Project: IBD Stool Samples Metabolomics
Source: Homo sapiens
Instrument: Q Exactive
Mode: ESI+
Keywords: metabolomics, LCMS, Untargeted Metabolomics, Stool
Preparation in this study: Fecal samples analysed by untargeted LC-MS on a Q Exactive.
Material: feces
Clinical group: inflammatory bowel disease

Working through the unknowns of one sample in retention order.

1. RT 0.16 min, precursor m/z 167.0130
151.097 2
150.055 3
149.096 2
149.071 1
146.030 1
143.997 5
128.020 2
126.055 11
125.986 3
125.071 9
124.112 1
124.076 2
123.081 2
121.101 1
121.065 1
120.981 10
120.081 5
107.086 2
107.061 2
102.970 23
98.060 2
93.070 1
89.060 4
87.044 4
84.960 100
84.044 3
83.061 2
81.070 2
Likely calcium adduct ion: CaC5H7N2O2+. Confidence 0.65.

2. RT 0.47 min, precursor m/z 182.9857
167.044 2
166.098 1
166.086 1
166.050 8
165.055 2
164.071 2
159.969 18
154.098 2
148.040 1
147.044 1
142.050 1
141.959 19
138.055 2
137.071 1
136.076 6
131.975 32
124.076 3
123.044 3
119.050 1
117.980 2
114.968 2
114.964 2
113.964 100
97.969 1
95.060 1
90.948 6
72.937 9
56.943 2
Likely inorganic or metal-containing ion. Confidence 0.80.

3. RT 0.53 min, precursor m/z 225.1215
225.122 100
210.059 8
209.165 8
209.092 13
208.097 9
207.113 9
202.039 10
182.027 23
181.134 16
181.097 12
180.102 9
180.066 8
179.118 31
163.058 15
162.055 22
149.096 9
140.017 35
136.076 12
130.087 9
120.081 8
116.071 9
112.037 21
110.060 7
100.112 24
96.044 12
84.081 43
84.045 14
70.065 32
Likely formula C9H18N2O3 ([M+Na]+, ion C9H18N2NaO3+).

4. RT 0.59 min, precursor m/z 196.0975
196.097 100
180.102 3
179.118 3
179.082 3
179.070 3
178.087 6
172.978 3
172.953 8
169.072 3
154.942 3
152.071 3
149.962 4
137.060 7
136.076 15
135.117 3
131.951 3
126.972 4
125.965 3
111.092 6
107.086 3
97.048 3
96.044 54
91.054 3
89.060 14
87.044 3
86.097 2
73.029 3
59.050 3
Tentative composition C10H14NO3+. Confidence 0.78.
Peak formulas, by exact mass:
  59.050 C3H7O+
  73.029 C3H5O2+
  87.044 C4H7O2+
  89.060 C4H9O2+
  91.054 C7H7+
  96.044 C5H6NO+
  107.086 C8H11+ (C2H3NO3 lost)
  136.076 C8H10NO+ (C2H4O2 lost)
  137.060 C8H9O2+ (C2H5NO lost)
  152.071 C8H10NO2+ (C2H4O lost)
  178.087 C10H12NO2+ (H2O lost)
  179.070 C10H11O3+ (NH3 lost)
  196.097 C10H14NO3+ precursor

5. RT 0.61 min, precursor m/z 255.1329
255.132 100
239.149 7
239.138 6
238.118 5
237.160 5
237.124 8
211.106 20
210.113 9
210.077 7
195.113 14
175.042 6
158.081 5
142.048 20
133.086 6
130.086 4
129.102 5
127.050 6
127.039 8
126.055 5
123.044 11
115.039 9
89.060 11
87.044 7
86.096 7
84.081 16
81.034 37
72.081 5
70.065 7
Likely formula C10H20N2O4 ([M+Na]+, ion C10H20N2NaO4+). Class: Carboxylic acids and derivatives. Confidence 0.90.
Peak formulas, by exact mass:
  70.065 C4H8N+
  72.081 C4H10N+
  81.034 C5H5O+
  84.081 C5H10N+
  86.096 C5H12N+
  87.044 C4H7O2+
  89.060 C4H9O2+
  115.039 C5H7O3+
  123.044 C7H7O2+
  126.055 C6H8NO2+
  127.039 C6H7O3+
  127.050 C5H7N2O2+
  129.102 C6H13N2O+
  130.086 C6H12NO2+
  133.086 C6H13O3+
  142.048 C4H9NNaO3+
  158.081 C7H12NO3+ (C3H8NNaO lost)
  195.113 C10H15N2O2+ (H5NaO2 lost)
  211.106 C8H16N2NaO3+ (C2H4O lost)
  255.132 C10H20N2NaO4+ precursor

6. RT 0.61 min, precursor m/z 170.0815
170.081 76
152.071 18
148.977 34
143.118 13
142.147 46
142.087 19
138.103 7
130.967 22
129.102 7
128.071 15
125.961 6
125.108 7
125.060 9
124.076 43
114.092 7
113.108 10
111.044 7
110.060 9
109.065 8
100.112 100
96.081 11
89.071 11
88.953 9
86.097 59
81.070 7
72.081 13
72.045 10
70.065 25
Tentative composition C8H12NO3+.

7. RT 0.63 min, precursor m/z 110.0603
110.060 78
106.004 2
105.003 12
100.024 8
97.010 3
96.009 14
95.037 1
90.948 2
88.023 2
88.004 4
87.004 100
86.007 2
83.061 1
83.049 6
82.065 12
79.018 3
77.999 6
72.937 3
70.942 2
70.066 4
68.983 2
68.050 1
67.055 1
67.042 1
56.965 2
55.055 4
Tentative composition C6H8NO+. A better scan would help confirm this. Much of the strong signal is not assigned to this ion.

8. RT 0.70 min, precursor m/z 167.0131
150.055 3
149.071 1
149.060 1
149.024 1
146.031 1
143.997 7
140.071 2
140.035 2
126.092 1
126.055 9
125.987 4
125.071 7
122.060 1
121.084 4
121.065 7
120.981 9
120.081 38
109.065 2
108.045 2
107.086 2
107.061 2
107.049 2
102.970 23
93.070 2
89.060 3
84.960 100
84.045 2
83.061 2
Likely calcium adduct ion: CaC5H7N2O2+. Confidence 0.86.
